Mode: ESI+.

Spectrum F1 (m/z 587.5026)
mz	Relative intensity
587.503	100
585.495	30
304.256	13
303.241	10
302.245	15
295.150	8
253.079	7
Tentative composition C38H67O4+. This scan alone may not settle the call. RT = 8.5 min

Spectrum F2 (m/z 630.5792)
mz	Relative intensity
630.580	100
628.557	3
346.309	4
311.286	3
Ion formula C39H77NNaO3+; adduct and structure open. This ion alone may not settle the call. RT = 10.1 min

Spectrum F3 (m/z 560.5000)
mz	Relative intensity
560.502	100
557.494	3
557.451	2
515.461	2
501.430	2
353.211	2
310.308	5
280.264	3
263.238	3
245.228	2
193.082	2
Tentative composition C34H67NNaO3+. This ion alone may not settle the call. RT = 8.6 min

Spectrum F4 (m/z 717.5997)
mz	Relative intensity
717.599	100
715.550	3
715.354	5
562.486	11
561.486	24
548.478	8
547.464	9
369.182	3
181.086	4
C43H82NaO6+; most likely C43H82O6 as [M+Na]+. No structure assigned. This scan alone may not settle the call. (p = 0.79). RT = 10.0 min.
Peaks:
- 717.599: precursor
- 181.086: C10H13O3+

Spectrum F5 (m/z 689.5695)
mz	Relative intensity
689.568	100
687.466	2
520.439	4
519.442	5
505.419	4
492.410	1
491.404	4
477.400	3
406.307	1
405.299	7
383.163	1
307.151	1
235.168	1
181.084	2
Tentative composition C41H78NaO6+. RT = 9.7 min

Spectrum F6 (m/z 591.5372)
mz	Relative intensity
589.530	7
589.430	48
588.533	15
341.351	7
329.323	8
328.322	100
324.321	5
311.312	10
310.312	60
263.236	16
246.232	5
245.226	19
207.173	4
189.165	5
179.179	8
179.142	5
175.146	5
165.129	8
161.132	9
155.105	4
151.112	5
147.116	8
Tentative composition C38H71O4+. Some main peaks are unassigned, so the spectrum may be mixed. RT = 9.1 min

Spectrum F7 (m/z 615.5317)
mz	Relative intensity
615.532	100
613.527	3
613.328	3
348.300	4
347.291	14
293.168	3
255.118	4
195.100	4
Tentative composition C38H72NaO4+. This scan alone may not settle the call. (p = 0.80). RT = 9.7 min.
Peaks:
- 347.291: C21H40NaO2+

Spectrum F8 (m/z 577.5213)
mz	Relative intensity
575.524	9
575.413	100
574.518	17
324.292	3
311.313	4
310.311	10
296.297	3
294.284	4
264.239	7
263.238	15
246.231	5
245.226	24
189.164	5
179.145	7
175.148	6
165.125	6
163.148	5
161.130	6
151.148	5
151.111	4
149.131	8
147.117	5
Tentative composition C37H69O4+. The call may need more than this one scan. Some main peaks are unassigned, so the spectrum may be mixed. RT = 8.8 min

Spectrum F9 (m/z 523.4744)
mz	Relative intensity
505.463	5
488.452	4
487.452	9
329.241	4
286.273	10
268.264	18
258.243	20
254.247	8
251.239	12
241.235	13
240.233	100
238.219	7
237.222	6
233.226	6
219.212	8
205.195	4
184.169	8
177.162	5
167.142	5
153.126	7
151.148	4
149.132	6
Tentative composition C33H63O4+. Some main peaks are unassigned, so the spectrum may be mixed. RT = 7.5 min

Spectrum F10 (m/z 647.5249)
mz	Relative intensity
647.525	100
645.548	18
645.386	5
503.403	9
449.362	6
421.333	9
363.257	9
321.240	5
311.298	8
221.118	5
Tentative composition C38H72NaO6+. This scan alone may not settle the call. RT = 8.9 min

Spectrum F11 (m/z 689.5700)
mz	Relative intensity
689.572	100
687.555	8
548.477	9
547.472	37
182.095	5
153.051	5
Tentative composition C41H78NaO6+. RT = 9.1 min.
Peaks:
- 689.572: precursor
- 547.472: C35H63O4+
- 153.051: C6H10NaO3+

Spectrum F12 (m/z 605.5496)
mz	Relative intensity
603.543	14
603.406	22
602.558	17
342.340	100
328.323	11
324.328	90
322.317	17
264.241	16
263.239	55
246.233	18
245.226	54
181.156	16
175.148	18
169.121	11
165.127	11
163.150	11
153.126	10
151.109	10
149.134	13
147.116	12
Ion formula C39H73O4+; adduct and structure open. RT = 9.6 min

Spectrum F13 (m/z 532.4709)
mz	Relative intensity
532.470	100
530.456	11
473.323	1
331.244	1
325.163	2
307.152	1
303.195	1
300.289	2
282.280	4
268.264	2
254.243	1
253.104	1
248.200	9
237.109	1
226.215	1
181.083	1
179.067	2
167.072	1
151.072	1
Tentative composition C32H63NNaO3+. This ion alone may not settle the call. RT = 7.4 min

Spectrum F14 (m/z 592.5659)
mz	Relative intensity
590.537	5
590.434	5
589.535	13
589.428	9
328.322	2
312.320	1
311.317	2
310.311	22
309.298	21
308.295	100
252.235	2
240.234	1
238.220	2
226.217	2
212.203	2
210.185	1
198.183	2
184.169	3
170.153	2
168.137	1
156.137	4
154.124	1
[M+H]+ of C38H73NO3; a weak lead is 2-[[(Z)-octadec-9-enoyl]amino]ethyl octadecanoate, CCCCCCCCC=CCCCCCCCC(=O)NCCOC(=O)CCCCCCCCCCCCCCCCC or something close to it. (p = 0.50). RT = 9.6 min.
Peaks:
- 310.311: C20H40NO+
- 308.295: C20H38NO+
Ranked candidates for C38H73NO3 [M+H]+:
- 2-[[(Z)-octadec-9-enoyl]amino]ethyl octadecanoate, CCCCCCCCC=CCCCCCCCC(=O)NCCOC(=O)CCCCCCCCCCCCCCCCC, p=0.36
- N-(2-hydroxyethyl)-N-[(Z)-octadec-9-enoyl]octadecanamide, CCCCCCCCC=CCCCCCCCC(=O)N(CCO)C(=O)CCCCCCCCCCCCCCCCC, p=0.13
- something else, p=0.51

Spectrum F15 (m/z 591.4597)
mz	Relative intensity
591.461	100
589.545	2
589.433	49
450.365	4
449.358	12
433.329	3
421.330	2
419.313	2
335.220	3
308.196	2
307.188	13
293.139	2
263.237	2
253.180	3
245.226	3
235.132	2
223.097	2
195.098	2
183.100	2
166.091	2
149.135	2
Tentative composition C34H64NaO6+. This ion alone may not settle the call. RT = 7.4 min

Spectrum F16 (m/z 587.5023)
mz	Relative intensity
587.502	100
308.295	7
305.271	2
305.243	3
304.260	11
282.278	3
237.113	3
Tentative composition C36H68NaO4+. This scan alone may not settle the call. RT = 9.5 min

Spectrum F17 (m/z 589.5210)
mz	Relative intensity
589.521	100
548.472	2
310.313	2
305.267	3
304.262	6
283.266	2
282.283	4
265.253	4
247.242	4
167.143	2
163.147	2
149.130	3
Tentative composition C38H69O4+. RT = 9.8 min

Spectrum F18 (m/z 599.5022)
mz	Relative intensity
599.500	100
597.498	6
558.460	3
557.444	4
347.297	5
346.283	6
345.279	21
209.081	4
[M+Na]+ of C37H68O4; a weak lead is 7-[(13Z,16Z)-tetracosa-13,16-dienoyl]oxytridecanoic acid, CCCCCCCC=CCC=CCCCCCCCCCCCC(=O)OC(CCCCCC)CCCCCC(=O)O or something close to it. Likely class: Fatty Acyls. This ion alone may not settle the call. (p = 0.51). RT = 8.8 min.
Peaks:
- 345.279: C23H37O2+

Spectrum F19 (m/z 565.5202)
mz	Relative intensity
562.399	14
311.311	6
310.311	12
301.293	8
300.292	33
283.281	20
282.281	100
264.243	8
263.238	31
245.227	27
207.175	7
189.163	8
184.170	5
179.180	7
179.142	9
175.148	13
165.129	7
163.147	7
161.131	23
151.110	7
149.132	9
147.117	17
Tentative composition C36H69O4+. This scan alone may not settle the call. Some main peaks are unassigned, so the spectrum may be mixed. RT = 8.5 min

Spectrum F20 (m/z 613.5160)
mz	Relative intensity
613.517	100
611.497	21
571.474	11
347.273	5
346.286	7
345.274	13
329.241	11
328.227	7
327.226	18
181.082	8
Ion formula C38H70NaO4+; adduct and structure open. This scan alone may not settle the call. RT = 9.1 min

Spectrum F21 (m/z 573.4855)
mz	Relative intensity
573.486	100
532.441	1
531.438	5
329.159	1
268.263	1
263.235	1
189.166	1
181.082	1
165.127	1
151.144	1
[M+Na]+ of C35H66O4; a weak lead is 12-[(Z)-heptadec-9-enoyl]oxyoctadecanoic acid, CCCCCCCC=CCCCCCCCC(=O)OC(CCCCCC)CCCCCCCCCCC(=O)O or something close to it. Likely class: Fatty Acyls. This ion alone may not settle the call. (p = 0.51). RT = 8.7 min.
Peaks:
- 573.486: precursor
- 531.438: C32H60NaO4+
- 263.235: C16H32NaO+
- 181.082: C8H14NaO3+
- 165.127: C11H17O+

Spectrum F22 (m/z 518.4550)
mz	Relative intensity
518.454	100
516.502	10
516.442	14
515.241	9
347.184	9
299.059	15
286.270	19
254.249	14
Tentative composition C31H61NNaO3+. This ion alone may not settle the call. RT = 7.4 min

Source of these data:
Acquired on: maXis
Sample metadata: material: synthetic acyl ester mixture with fatty acid C18:0; method: LC-MS/MS, maXis Q-ToF, positive mode; run type: standard
Project: Synthetic mixtures of acyl esters
Keywords: acyl esters, lipid
